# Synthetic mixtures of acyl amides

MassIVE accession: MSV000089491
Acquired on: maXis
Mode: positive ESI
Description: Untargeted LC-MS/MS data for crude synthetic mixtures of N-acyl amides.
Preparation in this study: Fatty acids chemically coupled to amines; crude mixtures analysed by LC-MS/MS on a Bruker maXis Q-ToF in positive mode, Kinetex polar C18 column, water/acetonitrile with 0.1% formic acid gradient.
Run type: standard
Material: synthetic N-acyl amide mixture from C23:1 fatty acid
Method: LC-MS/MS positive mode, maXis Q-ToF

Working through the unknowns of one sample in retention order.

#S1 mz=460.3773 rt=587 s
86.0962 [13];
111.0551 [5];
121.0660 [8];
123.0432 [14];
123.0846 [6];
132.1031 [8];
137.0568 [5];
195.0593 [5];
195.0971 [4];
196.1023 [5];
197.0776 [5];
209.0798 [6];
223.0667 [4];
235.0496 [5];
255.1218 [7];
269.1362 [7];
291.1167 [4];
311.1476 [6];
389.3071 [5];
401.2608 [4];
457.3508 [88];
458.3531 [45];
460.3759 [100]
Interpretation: Best ion formula, uncertain: C27H51NNaO3+. This ion alone may not settle the call.

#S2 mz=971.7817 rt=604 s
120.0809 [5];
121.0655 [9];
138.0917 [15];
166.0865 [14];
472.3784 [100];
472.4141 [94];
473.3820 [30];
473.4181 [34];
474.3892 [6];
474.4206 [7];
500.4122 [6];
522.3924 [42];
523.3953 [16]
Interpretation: Best ion formula, uncertain: C62H103N2O6+. This ion alone may not settle the call. (p = 0.64).
Peak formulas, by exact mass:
  500.4122 C32H54NO3+
  472.4141 C31H54NO2+
  472.3784 C30H50NO3+
  166.0865 C9H12NO2+
  138.0917 C8H12NO+
  121.0655 C8H9O+
  120.0809 C8H10N+

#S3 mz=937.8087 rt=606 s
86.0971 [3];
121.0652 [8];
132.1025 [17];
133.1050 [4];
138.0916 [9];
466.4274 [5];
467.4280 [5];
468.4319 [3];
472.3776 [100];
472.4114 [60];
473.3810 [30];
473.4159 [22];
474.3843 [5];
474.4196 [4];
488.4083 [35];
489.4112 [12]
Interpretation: Fragments with one fitting formula: 138.0916 C8H12NO+, 132.1025 C6H14NO2+, 121.0652 C8H9O+.

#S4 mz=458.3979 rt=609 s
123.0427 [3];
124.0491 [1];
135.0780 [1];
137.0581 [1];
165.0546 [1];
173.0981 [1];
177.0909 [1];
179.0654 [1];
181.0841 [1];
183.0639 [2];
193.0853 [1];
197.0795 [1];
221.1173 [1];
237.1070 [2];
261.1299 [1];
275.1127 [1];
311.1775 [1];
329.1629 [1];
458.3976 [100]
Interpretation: Best ion formula, uncertain: C30H52NO2+. A better scan would help confirm this.

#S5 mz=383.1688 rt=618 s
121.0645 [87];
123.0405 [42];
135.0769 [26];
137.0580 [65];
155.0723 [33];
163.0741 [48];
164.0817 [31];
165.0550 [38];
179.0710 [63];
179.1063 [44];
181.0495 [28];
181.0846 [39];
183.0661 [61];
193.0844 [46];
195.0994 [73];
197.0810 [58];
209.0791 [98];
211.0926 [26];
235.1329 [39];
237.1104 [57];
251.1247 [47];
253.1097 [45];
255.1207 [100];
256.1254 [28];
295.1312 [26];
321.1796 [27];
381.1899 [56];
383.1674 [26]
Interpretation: Likely formula C17H28O8 ([M+Na]+, ion C17H28NaO8+). (p = 0.85).
Peak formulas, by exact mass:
  383.1674 C17H28NaO8+ (precursor)
  255.1207 C11H20NaO5+
  237.1104 C11H18NaO4+
  235.1329 C14H19O3+
  209.0791 C9H14NaO4+
  197.0810 C10H13O4+
  195.0994 C9H16NaO3+
  193.0844 C9H14NaO3+
  183.0661 C9H11O4+
  181.0846 C8H14NaO3+
  181.0495 C9H9O4+
  179.1063 C11H15O2+
  179.0710 C10H11O3+
  165.0550 C9H9O3+
  163.0741 C8H12NaO2+
  137.0580 C6H10NaO2+
  121.0645 C8H9O+

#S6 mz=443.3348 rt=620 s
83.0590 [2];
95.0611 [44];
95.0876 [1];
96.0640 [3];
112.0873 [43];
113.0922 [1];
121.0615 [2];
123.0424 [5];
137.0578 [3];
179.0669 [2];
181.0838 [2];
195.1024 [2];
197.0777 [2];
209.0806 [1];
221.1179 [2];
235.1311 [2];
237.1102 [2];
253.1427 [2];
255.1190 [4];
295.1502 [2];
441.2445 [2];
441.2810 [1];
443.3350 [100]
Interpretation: Tentative formulas, best first: C21H43N6O4+ (score 0.14, explains 71%). Fragments with one fitting formula: 112.0873 C5H10N3+, 95.0611 C5H7N2+.

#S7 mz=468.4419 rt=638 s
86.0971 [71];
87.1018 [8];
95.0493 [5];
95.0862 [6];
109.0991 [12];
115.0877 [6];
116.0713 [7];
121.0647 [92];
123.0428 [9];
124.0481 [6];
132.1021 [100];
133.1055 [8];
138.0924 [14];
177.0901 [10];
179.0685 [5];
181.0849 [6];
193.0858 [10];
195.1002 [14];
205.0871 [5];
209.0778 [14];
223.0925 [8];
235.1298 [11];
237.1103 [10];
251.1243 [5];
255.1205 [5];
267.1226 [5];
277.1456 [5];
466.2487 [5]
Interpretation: Likely formula C29H57NO3 ([M+H]+, ion C29H58NO3+). Class: Carboxylic acids and derivatives. (p = 0.81).
Possible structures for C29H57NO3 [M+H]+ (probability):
  2-(tricosanoylamino)hexanoic acid, CCCCCCCCCCCCCCCCCCCCCCC(=O)NC(CCCC)C(=O)O, p=0.22
  Leu-C23:0, CCCCCCCCCCCCCCCCCCCCCCC(=O)NC(CC(C)C)C(=O)O (in silico), p=0.04
  other, p=0.74
Peak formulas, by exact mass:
  138.0924 C8H12NO+
  132.1021 C6H14NO2+
  121.0647 C8H9O+
  116.0713 C5H10NO2+
  95.0862 C7H11+
  95.0493 C6H7O+
  86.0971 C5H12N+

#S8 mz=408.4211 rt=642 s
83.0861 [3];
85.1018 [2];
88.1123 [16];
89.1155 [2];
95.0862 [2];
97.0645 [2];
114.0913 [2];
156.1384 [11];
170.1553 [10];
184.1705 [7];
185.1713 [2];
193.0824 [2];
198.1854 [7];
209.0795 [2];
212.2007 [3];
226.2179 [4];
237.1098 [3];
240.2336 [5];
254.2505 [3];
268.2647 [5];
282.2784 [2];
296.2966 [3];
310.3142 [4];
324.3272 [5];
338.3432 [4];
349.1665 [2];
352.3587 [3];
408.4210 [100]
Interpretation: Tentatively CCCCCCCCC=CCCCCCCCCCCCC(=O)NCCCCC or a related isomer (C27H53NO, [M+H]+). Class: Fatty Acyls. (p = 0.59).
Possible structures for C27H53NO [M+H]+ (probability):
  CCCCCCCCC=CCCCCCCCCCCCC(=O)NCCCCC, p=0.59
  other, p=0.41
Peak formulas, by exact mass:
  408.4210 C27H54NO+ (precursor)
  352.3587 C23H46NO+ loss of C4H8
  338.3432 C22H44NO+ loss of C5H10
  324.3272 C21H42NO+ loss of C6H12
  268.2647 C17H34NO+
  240.2336 C15H30NO+
  226.2179 C14H28NO+
  212.2007 C13H26NO+
  198.1854 C12H24NO+
  184.1705 C11H22NO+
  156.1384 C9H18NO+
  114.0913 C6H12NO+
  97.0645 C6H9O+
  95.0862 C7H11+
  88.1123 C5H14N+
  85.1018 C6H13+
  83.0861 C6H11+

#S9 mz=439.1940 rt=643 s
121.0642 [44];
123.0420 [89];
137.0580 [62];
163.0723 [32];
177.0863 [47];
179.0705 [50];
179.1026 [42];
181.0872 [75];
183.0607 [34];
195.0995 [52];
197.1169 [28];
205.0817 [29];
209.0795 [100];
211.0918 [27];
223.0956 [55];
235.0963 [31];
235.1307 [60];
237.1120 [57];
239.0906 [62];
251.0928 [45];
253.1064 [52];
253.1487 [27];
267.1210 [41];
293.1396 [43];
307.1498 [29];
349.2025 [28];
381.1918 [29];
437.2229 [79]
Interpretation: No confident match or formula.

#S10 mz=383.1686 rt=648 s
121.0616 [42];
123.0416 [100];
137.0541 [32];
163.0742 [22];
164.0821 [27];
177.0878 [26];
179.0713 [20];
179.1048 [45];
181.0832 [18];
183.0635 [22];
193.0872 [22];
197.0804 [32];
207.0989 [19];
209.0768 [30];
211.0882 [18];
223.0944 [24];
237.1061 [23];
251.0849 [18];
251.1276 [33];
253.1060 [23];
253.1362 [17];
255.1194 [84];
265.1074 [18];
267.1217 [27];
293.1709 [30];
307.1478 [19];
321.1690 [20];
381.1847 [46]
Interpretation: Likely formula C17H28O8 ([M+Na]+, ion C17H28NaO8+). A better scan would help confirm this. (p = 0.77).
Peak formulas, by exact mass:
  321.1690 C16H26NaO5+ loss of CH2O3
  267.1217 C12H20NaO5+
  265.1074 C14H17O5+
  253.1060 C11H18NaO5+
  251.1276 C14H19O4+
  223.0944 C10H16NaO4+
  207.0989 C10H16NaO3+
  197.0804 C10H13O4+
  193.0872 C11H13O3+
  183.0635 C7H12NaO4+
  181.0832 C8H14NaO3+
  179.1048 C9H16NaO2+
  179.0713 C10H11O3+
  163.0742 C8H12NaO2+
  123.0416 C5H8NaO2+

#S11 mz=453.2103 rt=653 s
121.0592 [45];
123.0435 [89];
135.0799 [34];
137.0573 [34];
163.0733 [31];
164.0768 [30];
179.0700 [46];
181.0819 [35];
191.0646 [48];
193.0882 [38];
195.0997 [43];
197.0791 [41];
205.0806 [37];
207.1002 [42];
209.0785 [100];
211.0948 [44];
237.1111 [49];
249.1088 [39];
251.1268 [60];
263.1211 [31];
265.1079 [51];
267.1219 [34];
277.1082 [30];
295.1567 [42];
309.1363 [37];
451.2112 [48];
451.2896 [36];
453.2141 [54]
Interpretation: Unassigned.

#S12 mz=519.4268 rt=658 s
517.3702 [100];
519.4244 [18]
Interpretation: Composition C33H56N2NaO+; not identified further. This ion alone may not settle the call. Some main peaks are unassigned, so the spectrum may be mixed.

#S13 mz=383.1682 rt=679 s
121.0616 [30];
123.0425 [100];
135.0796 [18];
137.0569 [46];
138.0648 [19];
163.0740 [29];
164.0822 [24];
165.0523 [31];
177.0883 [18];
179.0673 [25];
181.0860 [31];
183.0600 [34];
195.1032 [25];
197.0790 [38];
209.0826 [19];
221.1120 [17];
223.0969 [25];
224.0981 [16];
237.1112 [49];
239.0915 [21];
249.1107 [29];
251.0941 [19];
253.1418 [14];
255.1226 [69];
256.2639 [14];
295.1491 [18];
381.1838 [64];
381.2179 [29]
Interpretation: Likely formula C17H28O8 ([M+Na]+, ion C17H28NaO8+). A better scan would help confirm this. (p = 0.80).
Peak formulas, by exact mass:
  255.1226 C13H19O5+
  253.1418 C12H22NaO4+
  249.1107 C12H18NaO4+
  239.0915 C12H15O5+
  223.0969 C12H15O4+
  197.0790 C8H14NaO4+
  181.0860 C10H13O3+
  179.0673 C8H12NaO3+
  177.0883 C9H14NaO2+
  165.0523 C7H10NaO3+
  163.0740 C8H12NaO2+
  137.0569 C6H10NaO2+
  123.0425 C5H8NaO2+

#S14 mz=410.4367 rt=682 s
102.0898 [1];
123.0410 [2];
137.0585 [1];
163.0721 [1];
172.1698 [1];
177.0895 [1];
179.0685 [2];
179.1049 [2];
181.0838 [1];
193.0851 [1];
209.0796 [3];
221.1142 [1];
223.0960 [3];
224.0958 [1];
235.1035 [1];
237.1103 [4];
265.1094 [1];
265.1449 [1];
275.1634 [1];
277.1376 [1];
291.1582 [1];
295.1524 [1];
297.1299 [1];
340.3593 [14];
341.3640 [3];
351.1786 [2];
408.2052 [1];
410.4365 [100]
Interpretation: Tentatively N-pentyldocosanamide, CCCCCCCCCCCCCCCCCCCCCC(=O)NCCCCC or a related isomer (C27H55NO, [M+H]+).

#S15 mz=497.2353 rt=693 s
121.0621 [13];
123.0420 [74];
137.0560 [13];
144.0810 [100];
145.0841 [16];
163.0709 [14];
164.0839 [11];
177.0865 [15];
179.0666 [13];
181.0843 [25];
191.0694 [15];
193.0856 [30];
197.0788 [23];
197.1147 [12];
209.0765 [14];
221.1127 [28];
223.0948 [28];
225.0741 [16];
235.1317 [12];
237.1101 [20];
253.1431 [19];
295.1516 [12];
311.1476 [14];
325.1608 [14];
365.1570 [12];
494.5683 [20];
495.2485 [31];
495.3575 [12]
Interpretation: Likely formula C23H38O10 ([M+Na]+, ion C23H38NaO10+). A better scan would help confirm this. (p = 0.74).
Peak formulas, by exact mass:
  365.1570 C17H26NaO7+
  311.1476 C14H24NaO6+
  295.1516 C14H24NaO5+
  253.1431 C14H21O4+
  237.1101 C11H18NaO4+
  235.1317 C12H20NaO3+
  225.0741 C9H14NaO5+
  223.0948 C10H16NaO4+
  197.1147 C9H18NaO3+
  197.0788 C8H14NaO4+
  193.0856 C11H13O3+
  181.0843 C8H14NaO3+
  164.0839 C10H12O2+•
  123.0420 C5H8NaO2+
  121.0621 C6H10NaO+
